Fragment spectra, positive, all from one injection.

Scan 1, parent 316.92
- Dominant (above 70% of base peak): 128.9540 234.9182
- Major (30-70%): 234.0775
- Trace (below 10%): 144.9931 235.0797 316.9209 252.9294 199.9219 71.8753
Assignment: Reads as inorganic or metal-containing ion. Confidence 0.80. Retention time: 17.3 min.

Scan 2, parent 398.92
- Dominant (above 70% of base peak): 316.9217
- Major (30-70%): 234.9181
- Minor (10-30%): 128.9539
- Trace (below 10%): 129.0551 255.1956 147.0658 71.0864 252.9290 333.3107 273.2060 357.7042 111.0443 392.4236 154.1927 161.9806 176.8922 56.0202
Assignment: Reads as inorganic or metal-containing ion. Confidence 0.80. Retention time: 17.3 min.

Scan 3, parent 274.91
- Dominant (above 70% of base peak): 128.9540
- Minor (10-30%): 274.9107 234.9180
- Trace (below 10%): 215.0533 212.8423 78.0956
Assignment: Reads as inorganic or metal-containing ion. This scan alone may not settle the call. Confidence 0.77. Retention time: 17.4 min.

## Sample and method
Species: Bradyrhizobium
Instrument: Q Exactive
Preparation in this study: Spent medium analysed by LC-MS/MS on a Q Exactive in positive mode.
Method: Q Exactive, positive mode, LC-MS/MS
Treatment: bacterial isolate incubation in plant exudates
Strain: URHA0013
Material: spent medium
Study: Avena isolates exudates uptake
Keywords: Avena, isolates, exudates, uptake
